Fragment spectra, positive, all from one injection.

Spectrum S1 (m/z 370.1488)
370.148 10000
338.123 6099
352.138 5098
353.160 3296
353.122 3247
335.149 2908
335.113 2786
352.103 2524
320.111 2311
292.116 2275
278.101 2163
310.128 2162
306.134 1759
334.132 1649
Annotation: Tentative composition C17H24NO8+. Elutes at 4.6 min.

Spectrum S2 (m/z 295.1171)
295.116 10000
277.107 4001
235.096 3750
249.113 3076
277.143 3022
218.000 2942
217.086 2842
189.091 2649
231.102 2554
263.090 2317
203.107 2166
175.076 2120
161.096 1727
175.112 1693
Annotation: Mass differences fit H2O to 277.107, CH2O2 to 249.113, C2H4O2 to 235.096, CH2O2 + H2O to 231.102. No confident formula. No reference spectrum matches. Elutes at 5.0 min.

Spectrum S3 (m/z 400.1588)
117.055 10000 = C5H9O3+
59.050 1488 = C3H7O+
161.081 1110 = C7H13O4+
216.272 391
249.133 290
365.123 251
383.134 244
400.160 215 = C18H26NO9+ (precursor)
Annotation: Tentative composition C18H26NO9+. Elutes at 4.6 min.

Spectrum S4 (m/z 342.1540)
214.937 10000
310.129 7231 = C15H20NO6+
342.154 6743 = C16H24NO7+ (precursor)
325.128 5981 = C16H21O7+
307.117 4441 = C16H19O6+
325.164 3718
214.924 3521
324.144 3323 = C16H22NO6+
279.123 2700 = C15H19O5+
250.106 2612
282.133 2170
268.117 2145
264.121 2117
247.096 2035
Annotation: The ion is C16H24NO7+. Elutes at 5.2 min.

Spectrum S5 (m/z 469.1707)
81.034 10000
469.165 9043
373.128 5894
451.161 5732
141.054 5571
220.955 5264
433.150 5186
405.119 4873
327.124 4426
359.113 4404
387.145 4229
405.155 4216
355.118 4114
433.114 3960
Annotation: Mass differences fit H2O to 451.161, 2 H2O to 433.150, CH2O2 + H2O to 405.155. Tentative formulas, best first: C22H29O11+ (score 0.89, explains 72%). The first would be C22H28O11 as [M+H]+. Under C22H29O11+: fragment formulas: 451.161 C22H27O10+, 433.150 C22H25O9+, 405.155 C21H25O8+, 405.119 C20H21O9+, 387.145 C21H23O7+, 373.128 C20H21O7+, 359.113 C19H19O7+, 355.118 C20H19O6+, 327.124 C19H19O5+, 141.054 C7H9O3+, 81.034 C5H5O+. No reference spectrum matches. Elutes at 4.8 min.

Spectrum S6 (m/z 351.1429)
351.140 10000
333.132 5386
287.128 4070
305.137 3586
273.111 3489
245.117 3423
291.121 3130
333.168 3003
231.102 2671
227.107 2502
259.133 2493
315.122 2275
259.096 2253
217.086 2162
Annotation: Mass differences fit 2 H2O to 315.122, CH2O2 to 305.137, CH2O2 + H2O to 287.128. No confident formula. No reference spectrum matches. Elutes at 5.1 min.

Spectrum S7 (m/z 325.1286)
325.127 10000 = C16H21O7+ (precursor)
279.123 4521 = C15H19O5+
247.096 4287 = C14H15O4+
307.116 4062
219.101 3442 = C13H15O3+
265.107 3215 = C14H17O5+
205.086 3186 = C12H13O3+
261.112 2974 = C15H17O4+
293.100 2791
307.152 2781
201.091 2642 = C13H13O2+
233.117 2581 = C14H17O3+
191.107 2422 = C12H15O2+
177.091 2396 = C11H13O2+
Annotation: C16H21O7+; most likely C16H20O7 as [M+H]+. No structure assigned. Elutes at 5.0 min.

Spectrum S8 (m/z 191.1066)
191.107 10000 = C12H15O2+ (precursor)
105.963 3452
145.101 3269 = C11H13+
131.086 2213 = C10H11+
163.112 1820 = C11H15O+
173.096 1685 = C12H13O+
149.096 1591 = C10H13O+
163.075 1565 = C10H11O2+
135.081 1183 = C9H11O+
91.055 926 = C7H7+
167.963 925
117.070 892 = C9H9+
119.086 840 = C9H11+
149.953 753
Annotation: The ion is C12H15O2+. Elutes at 5.1 min.

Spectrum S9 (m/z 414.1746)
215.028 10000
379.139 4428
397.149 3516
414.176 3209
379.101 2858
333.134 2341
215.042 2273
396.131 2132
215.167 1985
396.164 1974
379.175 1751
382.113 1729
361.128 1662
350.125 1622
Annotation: Mass differences fit NH3 to 397.149, H2O + NH3 to 379.139. No confident formula. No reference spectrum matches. Elutes at 4.6 min.

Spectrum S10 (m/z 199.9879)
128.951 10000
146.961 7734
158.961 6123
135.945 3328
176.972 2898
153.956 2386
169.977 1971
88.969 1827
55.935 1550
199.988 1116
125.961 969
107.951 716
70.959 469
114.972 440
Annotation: Reads as inorganic or metal-containing ion. Elutes at 4.6 min.

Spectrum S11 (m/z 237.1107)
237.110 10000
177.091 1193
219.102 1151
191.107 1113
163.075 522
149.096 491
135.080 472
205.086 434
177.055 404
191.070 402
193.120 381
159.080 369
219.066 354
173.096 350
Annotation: Mass differences fit H2O to 219.102, CH4O to 205.086, CH2O2 to 191.107, C2H4O2 to 177.091. By mass alone: 173.096 C12H13O+, 159.080 C11H11O+, 149.096 C10H13O+, 135.080 C9H11O+. No confident formula. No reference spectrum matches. Elutes at 4.7 min.

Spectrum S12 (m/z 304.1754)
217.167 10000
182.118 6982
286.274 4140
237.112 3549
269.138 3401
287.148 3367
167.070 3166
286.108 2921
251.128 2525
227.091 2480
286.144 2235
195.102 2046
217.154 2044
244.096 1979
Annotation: Tentative composition C14H26NO6+. Elutes at 4.9 min.

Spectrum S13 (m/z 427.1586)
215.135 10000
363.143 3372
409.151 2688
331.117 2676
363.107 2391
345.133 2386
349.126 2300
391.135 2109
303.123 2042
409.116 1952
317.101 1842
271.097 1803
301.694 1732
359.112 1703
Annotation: Mass differences fit CH2O2 + H2O to 363.143. No confident formula. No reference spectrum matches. Elutes at 4.7 min.

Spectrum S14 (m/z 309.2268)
59.050 10000 = C3H7O+
117.091 3071 = C6H13O2+
133.101 707 = C10H13+
291.122 692
175.133 587 = C9H19O3+
57.034 577 = C3H5O+
231.102 539
249.112 480
203.107 472
263.127 457
250.108 440
309.227 427 = C15H33O6+ (precursor)
206.118 418
189.091 398
Annotation: C15H33O6+; most likely C15H32O6 as [M+H]+. No structure assigned. A better scan would help confirm this. Elutes at 5.1 min.
Chance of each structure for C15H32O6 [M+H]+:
PPG (5), CC(O)COC(C)COC(C)COC(C)COC(C)CO: 30%
CC(O)COC(C)COCC(C)OCC(C)OCC(C)O: 20%
something else: 50%

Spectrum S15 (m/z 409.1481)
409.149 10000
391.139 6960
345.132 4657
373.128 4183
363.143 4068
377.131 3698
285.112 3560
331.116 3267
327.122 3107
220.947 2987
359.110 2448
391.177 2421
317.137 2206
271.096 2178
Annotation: C20H25O9+; most likely C20H24O9 as [M+H]+. No structure assigned. Elutes at 4.6 min.

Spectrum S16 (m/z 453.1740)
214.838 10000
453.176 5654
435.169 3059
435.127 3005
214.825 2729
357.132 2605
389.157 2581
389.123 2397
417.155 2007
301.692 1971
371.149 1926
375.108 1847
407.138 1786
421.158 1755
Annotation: No confident formula. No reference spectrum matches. Elutes at 4.6 min.

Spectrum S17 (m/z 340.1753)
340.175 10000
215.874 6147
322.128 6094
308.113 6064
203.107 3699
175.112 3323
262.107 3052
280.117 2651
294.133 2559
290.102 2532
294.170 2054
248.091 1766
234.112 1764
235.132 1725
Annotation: The ion is C17H26NO6+. A better scan would help confirm this. Elutes at 4.7 min.

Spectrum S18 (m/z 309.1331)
309.132 10000 = C16H21O6+ (precursor)
291.121 7627
263.128 5405 = C15H19O4+
231.101 5381 = C14H15O3+
203.107 5342 = C13H15O2+
245.117 5146 = C15H17O3+
189.091 4739 = C12H13O2+
277.120 4585
249.112 4194 = C14H17O4+
221.081 3706 = C12H13O4+
175.075 3584 = C11H11O2+
263.092 3569 = C14H15O5+
217.086 3496 = C13H13O3+
217.123 3135 = C14H17O2+
Annotation: C16H21O6+; most likely C16H20O6 as [M+H]+. No structure assigned. Elutes at 4.7 min.

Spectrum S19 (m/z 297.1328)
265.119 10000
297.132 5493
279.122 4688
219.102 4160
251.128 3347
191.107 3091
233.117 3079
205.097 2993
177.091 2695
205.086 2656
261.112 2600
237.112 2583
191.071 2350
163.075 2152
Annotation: Mass differences fit H2O to 279.122, 2 H2O to 261.112, CH2O2 to 251.128, CH2O2 + H2O to 233.117. No confident formula. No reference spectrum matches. Elutes at 4.7 min.

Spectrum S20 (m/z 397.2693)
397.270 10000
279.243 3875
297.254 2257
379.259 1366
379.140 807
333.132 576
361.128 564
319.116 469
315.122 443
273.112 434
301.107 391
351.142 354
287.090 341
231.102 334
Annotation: Mass differences fit H2O to 379.259. Tentative formulas, best first: C21H37N2O5+ (score 0.87, explains 34%). The first would be C21H36N2O5 as [M+H]+. Under C21H37N2O5+: assigned ions: 379.259 C21H35N2O4+, 297.254 C17H33N2O2+, 279.243 C17H31N2O+. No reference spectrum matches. Elutes at 4.6 min.

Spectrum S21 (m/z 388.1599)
353.123 10000 = C17H21O8+
307.118 3887 = C16H19O6+
371.134 3032 = C17H23O9+
321.097 2991 = C16H17O7+
293.102 2438 = C15H17O6+
220.945 2338
247.097 2217 = C14H15O4+
325.128 2201 = C16H21O7+
265.107 1904 = C14H17O5+
335.112 1823 = C17H19O7+
353.160 1730
275.092 1721 = C15H15O5+
221.117 1420 = C13H17O3+
311.112 1321
Annotation: C17H26NO9+; most likely C17H22O9 as [M+NH4]+. No structure assigned. A better scan would help confirm this. Elutes at 4.8 min.

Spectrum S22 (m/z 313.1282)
281.011 10000
214.940 6885
235.097 4160 = C13H15O4+
239.000 3601
313.126 3257 = C15H21O7+ (precursor)
295.117 3071
253.107 2542 = C13H17O5+
207.102 2332 = C12H15O3+
267.123 2289 = C14H19O5+
221.081 2112 = C12H13O4+
281.102 2020 = C14H17O6+
193.086 2012 = C11H13O3+
295.153 2012
249.112 1949 = C14H17O4+
Annotation: C15H21O7+; most likely C15H20O7 as [M+H]+. No structure assigned. Elutes at 4.9 min.

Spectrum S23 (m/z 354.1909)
354.191 10000 = C18H28NO6+ (precursor)
308.186 6045 = C17H26NO4+
88.040 1620 = C3H6NO2+
95.086 1523 = C7H11+
215.019 1447
322.129 998
336.144 827
294.170 727
94.066 573 = C6H8N+
336.107 573
182.082 557 = C9H12NO3+
322.164 518
155.107 504 = C9H15O2+
294.133 501
Annotation: C18H28NO6+; most likely C18H27NO6 as [M+H]+. No structure assigned. Elutes at 4.7 min.

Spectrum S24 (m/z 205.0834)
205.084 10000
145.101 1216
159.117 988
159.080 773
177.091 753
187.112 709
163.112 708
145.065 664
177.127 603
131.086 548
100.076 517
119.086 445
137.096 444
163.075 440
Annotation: Tentative composition C10H14NaO3+. Elutes at 5.1 min.

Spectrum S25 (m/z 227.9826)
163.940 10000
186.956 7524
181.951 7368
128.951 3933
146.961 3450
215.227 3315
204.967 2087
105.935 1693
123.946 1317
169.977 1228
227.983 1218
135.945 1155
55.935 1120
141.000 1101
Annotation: Reads as inorganic or metal-containing ion. Elutes at 4.7 min.

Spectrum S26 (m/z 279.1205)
279.121 10000 = C13H20NaO5+ (precursor)
219.102 2078 = C13H15O3+
233.117 1976
261.112 1638
173.096 1289 = C12H13O+
201.091 960 = C13H13O2+
205.086 944 = C12H13O3+
247.096 909 = C12H16NaO4+
159.080 875 = C11H11O+
191.107 837 = C12H15O2+
215.107 799
145.101 758 = C11H13+
219.066 737
191.070 709 = C11H11O3+
Annotation: C13H20NaO5+; most likely C13H20O5 as [M+Na]+. No structure assigned. Another ion of the same compound would help confirm this. Elutes at 5.0 min.

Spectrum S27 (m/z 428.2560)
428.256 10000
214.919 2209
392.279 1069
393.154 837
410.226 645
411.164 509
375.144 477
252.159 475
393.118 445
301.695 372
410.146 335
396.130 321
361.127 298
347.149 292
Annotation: Mass differences fit HCl to 392.279. No confident formula. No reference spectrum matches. Elutes at 5.1 min.

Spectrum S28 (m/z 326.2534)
59.050 10000 = C3H7O+
117.091 4211 = C6H13O2+
309.227 3320 = C15H33O6+
175.133 1515 = C9H19O3+
309.133 1425
294.097 1395
294.133 1384
220.030 1092
308.113 1072
308.148 797
291.123 767
266.101 731
263.128 621
57.034 571 = C3H5O+
Annotation: Likely PPG (5), CC(O)COC(C)COC(C)COC(C)COC(C)CO or a close isomer (C15H32O6, [M+NH4]+). Class: Organooxygen compounds. Elutes at 5.1 min.
Chance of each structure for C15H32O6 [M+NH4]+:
PPG (5), CC(O)COC(C)COC(C)COC(C)COC(C)CO: 40%
OCCCOCCCOCCCOCCCOCCCO: 7%
CC(O)COC(C)COCC(C)OCC(C)OCC(C)O: 5%
CC(O)COCC(C)OC(C)COCC(C)OC(C)CO: 4%
something else: 44%

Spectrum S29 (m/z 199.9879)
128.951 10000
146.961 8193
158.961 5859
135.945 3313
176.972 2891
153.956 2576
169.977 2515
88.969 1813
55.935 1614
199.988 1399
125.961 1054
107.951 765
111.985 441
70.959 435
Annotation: Reads as inorganic or metal-containing ion. Elutes at 4.9 min.

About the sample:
Organism listed for the study: Synechococcus and Environmental
MS platform: Q-Exactive HF
Preparation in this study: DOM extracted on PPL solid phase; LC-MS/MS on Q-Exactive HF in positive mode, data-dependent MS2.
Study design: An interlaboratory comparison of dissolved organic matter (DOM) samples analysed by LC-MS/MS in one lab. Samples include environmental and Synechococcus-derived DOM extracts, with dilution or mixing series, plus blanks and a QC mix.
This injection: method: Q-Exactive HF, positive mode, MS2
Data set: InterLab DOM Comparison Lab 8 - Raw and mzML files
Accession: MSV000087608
